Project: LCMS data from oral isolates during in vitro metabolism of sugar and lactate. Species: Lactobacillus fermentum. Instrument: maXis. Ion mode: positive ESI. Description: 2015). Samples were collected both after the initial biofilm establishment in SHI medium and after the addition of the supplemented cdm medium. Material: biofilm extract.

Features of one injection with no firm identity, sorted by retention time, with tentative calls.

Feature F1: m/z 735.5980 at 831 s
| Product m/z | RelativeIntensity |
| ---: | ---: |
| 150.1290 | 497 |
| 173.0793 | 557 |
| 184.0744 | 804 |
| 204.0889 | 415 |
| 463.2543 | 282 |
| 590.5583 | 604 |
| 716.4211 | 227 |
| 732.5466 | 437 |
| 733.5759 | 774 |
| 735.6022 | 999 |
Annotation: Small ions: 150.1290 C10H16N+.

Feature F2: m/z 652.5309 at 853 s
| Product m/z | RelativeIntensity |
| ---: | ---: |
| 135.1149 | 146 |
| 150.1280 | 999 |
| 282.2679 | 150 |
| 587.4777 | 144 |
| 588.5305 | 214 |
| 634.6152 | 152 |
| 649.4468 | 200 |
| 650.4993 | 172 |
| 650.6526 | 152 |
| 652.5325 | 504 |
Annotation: Small ions: 150.1280 C10H16N+.

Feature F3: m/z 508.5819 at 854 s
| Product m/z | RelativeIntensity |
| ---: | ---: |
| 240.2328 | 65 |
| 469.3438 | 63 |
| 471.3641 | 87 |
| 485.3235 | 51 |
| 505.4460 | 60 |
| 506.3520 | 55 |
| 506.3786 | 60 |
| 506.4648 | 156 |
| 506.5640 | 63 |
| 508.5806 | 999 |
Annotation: Unknown.

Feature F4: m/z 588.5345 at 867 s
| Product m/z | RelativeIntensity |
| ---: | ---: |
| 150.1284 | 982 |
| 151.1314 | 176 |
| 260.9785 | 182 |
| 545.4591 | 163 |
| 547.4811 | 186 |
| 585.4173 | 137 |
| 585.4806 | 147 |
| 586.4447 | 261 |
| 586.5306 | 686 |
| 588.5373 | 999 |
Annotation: Small ions: 150.1284 C10H16N+.
